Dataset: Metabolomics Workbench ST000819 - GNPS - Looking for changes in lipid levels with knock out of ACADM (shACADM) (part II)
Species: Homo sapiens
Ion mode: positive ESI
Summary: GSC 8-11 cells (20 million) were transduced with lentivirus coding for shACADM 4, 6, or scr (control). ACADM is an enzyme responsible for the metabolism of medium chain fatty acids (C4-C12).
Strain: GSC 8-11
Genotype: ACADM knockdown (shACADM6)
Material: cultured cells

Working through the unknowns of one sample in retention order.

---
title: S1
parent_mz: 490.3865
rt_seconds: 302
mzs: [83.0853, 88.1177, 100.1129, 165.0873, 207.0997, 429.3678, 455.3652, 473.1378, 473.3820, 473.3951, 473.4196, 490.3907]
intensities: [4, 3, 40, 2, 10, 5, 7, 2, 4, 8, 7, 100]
ann: ["C6H11+", null, "C6H14N+", null, "C12H15O3+", null, null, null, "C30H51NO3+•", null, null, "precursor"]
Result: Ion formula probably C30H52NO4+. A better scan would help confirm this. Confidence 0.71.

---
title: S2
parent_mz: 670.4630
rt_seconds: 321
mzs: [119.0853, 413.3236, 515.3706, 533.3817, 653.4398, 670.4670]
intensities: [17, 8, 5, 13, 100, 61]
ann: ["C9H11+", "C24H45O5+", "C32H51O5+", "C32H53O6+", "C40H61O7+ (loss of NH3)", "precursor"]
Result: Likely formula C40H60O7 ([M+NH4]+, ion C40H64NO7+). Confidence 0.79.
Possible structures for C40H60O7 [M+NH4]+ (probability): CCCCCCCCCCCCCCCCCC(=O)OCC(O)C1OC(c2ccc(C)cc2)OC2COC(c3ccc(C)cc3)OC21: 30%; CCCCCCCCCCCCCCCCCC(=O)OCC(O)C1OC(c2ccc(C)c(C)c2)OC2COC(c3ccccc3)OC21 (in silico): 3%; CCCCCCCCCCCCCCCC(=O)OCC(O)C1OC(c2ccc(CC)cc2)OC2COC(c3ccc(CC)cc3)OC21 (in silico): 3%; other: 64%

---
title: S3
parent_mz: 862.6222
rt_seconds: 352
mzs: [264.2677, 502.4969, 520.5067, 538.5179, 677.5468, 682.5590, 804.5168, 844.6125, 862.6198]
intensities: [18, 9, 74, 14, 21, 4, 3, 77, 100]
ann: ["C18H34N+", "C34H64NO+", "C34H66NO2+", "C34H68NO3+", null, "C40H76NO7+", null, "C46H86NO12+ (loss of H2O)", "precursor"]
Result: A weak lead: Hex2Cer 34:1;O2, C46H87NO13, [M+H]+. Confidence 0.66.

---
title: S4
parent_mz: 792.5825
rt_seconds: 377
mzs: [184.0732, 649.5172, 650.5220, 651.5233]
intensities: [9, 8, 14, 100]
ann: ["C5H15NO4P+", null, null, null]
Result: Ion formula probably C46H83NO7P+. A better scan would help confirm this. Confidence 0.66.

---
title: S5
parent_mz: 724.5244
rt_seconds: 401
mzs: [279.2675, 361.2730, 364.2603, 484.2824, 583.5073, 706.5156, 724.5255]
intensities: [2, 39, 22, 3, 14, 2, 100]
ann: ["C19H35O+", "C23H37O3+", null, "C25H43NO6P+", "C39H67O3+", "C41H73NO6P+ (loss of H2O)", "precursor"]
Result: A weak lead: PE O-36:5, C41H74NO7P, [M+H]+. Confidence 0.59.

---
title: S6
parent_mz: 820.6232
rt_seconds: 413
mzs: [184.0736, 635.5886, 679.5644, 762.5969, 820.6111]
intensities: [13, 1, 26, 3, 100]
ann: ["C5H15NO4P+", null, null, "C46H83O6P+•", "precursor"]
Result: Likely formula C48H86NO7P ([M+H]+, ion C48H87NO7P+). Confidence 0.80.

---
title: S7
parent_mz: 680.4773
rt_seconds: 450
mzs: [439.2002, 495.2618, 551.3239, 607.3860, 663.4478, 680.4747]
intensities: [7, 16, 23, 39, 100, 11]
ann: ["C26H32O4P+", "C30H40O4P+", "C34H48O4P+", "C38H56O4P+ (loss of C4H11N)", "C42H64O4P+ (loss of NH3)", "precursor"]
Result: [M+NH4]+ of C42H63O4P; probably Tris(2,4-di-tert-butylphenyl)phosphate, CC(C)(C)c1ccc(OP(=O)(Oc2ccc(C(C)(C)C)cc2C(C)(C)C)Oc2ccc(C(C)(C)C)cc2C(C)(C)C)c(C(C)(C)C)c1 or a near isomer. Confidence 0.78.
Possible structures for C42H63O4P [M+NH4]+ (probability): Tris(2,4-di-tert-butylphenyl)phosphate, CC(C)(C)c1ccc(OP(=O)(Oc2ccc(C(C)(C)C)cc2C(C)(C)C)Oc2ccc(C(C)(C)C)cc2C(C)(C)C)c(C(C)(C)C)c1: 45%; tris(3,5-ditert-butylphenyl) phosphate, CC(C)(C)c1cc(OP(=O)(Oc2cc(C(C)(C)C)cc(C(C)(C)C)c2)Oc2cc(C(C)(C)C)cc(C(C)(C)C)c2)cc(C(C)(C)C)c1: 4%; other: 51%

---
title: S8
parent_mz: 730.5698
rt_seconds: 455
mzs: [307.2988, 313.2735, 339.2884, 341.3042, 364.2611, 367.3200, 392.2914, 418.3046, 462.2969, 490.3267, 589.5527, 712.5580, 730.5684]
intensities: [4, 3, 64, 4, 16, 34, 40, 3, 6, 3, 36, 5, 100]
ann: ["C21H39O+", "C19H37O3+", "C21H39O3+", "C21H41O3+", null, "C23H43O3+", null, "C22H45NO4P+", "C23H45NO6P+", "C25H49NO6P+", "C39H73O3+", "C41H79NO6P+ (loss of H2O)", "precursor"]
Result: A weak lead: PE O-36:2, C41H80NO7P, [M+H]+. Confidence 0.53.

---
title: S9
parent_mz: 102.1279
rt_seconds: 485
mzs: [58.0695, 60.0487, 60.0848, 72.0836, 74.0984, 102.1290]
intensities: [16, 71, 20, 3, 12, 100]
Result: Ion formula probably C6H16N+. Much of the strong signal is not assigned to this ion.

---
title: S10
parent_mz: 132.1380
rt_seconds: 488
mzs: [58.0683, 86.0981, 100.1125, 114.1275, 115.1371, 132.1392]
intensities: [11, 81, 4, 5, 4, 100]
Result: Ion formula probably C7H18NO+. This spectrum alone may not be enough to confirm it.

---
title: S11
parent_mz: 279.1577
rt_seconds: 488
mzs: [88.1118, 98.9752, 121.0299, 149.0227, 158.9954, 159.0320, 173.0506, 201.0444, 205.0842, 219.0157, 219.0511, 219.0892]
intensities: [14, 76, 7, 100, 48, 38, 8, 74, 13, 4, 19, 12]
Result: Likely calcium adduct ion: CaC10H27N2O4+. Confidence 0.73.

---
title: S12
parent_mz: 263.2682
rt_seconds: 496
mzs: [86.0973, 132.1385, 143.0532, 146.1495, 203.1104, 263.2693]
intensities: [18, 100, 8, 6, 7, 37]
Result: Possibly a dimer of the ion at 132.1385. Low-mass fragments fit 132.1385 C7H18NO+.

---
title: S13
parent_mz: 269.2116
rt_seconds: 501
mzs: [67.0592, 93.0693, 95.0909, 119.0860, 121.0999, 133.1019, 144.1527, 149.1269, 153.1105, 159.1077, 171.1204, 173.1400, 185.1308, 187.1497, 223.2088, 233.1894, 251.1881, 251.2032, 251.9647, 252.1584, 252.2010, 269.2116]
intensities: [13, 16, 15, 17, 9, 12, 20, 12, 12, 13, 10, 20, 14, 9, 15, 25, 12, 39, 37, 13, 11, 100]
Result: Ion formula probably C16H29O3+.

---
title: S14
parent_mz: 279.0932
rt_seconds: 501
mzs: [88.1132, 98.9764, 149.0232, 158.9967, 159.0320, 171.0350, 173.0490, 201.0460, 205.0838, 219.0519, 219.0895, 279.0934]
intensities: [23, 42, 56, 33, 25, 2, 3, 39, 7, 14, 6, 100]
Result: Composition C18H16OP+; not identified further. Much of the strong signal is not assigned to this ion.

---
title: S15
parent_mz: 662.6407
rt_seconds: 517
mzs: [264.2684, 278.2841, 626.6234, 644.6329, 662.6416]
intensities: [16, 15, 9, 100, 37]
ann: ["C18H34N+", "C19H36N+", "C43H80NO+ (loss of 2 H2O)", "C43H82NO2+ (loss of H2O)", "precursor"]
Result: A weak lead: Cer 43:2;O2, C43H83NO3, [M+H]+. Confidence 0.59.

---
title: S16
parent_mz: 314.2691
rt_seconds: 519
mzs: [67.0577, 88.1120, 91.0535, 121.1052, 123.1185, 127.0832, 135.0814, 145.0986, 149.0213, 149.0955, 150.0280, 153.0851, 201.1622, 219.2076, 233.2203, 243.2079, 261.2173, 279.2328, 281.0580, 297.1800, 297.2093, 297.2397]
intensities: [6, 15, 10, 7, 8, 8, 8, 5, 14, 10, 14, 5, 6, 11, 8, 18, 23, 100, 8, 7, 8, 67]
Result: Mass differences fit H2O + NH3 to 279.2328. Ranked ion formulas (unconfirmed): C18H36NO3+, score 0.85. The first would be C18H35NO3 as [M+H]+. If C18H36NO3+: peaks explained: 297.2397 C18H33O3+, 279.2328 C18H31O2+, 201.1622 C15H21+, 149.0955 C10H13O+, 135.0814 C9H11O+, 91.0535 C7H7+, 88.1120 C5H14N+.

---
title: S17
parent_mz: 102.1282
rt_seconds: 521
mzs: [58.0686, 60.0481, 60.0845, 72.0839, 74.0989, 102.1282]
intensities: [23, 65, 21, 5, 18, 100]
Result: Ion formula probably C6H16N+. Much of the strong signal is not assigned to this ion.

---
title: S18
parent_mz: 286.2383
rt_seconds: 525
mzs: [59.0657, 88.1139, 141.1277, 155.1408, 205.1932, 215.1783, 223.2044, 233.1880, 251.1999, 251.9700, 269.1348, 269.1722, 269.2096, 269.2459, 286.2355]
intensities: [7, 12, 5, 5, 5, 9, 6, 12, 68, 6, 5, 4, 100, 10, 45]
ann: [null, null, "C9H17O+", null, "C15H25+ (loss of CH7NO3)", "C16H23+ (loss of H9NO3)", "C15H27O+ (loss of CH5NO2)", "C16H25O+ (loss of 2 H2O + NH3)", "C16H27O2+ (loss of H2O + NH3)", null, null, null, "C16H29O3+ (loss of NH3)", null, "precursor"]
Result: Ion formula probably C16H32NO3+. Confidence 0.80.

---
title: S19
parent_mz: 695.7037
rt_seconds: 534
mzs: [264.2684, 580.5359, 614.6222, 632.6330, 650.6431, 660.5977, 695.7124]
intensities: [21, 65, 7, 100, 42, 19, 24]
ann: ["C18H34N+", null, "C42H80NO+ (loss of C2H11NO2)", "C42H82NO2+ (loss of C2H9NO)", "C42H84NO3+ (loss of C2H7N)", null, null]
Result: Ion formula probably C44H91N2O3+. Confidence 0.69.

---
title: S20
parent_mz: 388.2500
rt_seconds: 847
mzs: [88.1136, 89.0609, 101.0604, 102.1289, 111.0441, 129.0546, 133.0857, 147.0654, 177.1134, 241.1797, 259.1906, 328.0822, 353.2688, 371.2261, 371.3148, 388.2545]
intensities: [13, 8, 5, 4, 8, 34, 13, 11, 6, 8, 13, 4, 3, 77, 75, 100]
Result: Mass differences fit NH3 to 371.2261. Low-mass fragments fit 101.0604 C5H9O2+.

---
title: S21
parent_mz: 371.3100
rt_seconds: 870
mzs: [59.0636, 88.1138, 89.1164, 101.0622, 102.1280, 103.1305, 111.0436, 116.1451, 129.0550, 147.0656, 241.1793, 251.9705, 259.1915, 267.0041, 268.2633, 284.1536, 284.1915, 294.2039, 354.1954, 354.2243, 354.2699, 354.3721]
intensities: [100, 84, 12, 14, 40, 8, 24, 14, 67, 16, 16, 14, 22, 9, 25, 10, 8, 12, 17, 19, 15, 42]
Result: Low-mass fragments fit 129.0550 C6H9O3+, 102.1280 C6H16N+.

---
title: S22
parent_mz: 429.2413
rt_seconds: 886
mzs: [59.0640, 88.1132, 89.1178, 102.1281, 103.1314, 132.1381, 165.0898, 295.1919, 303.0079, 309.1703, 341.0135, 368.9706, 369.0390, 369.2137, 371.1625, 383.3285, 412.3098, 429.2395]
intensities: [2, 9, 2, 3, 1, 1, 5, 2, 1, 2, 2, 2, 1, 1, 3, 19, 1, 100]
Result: Low-mass fragments fit 132.1381 C7H18NO+, 102.1281 C6H16N+, 88.1132 C5H14N+.
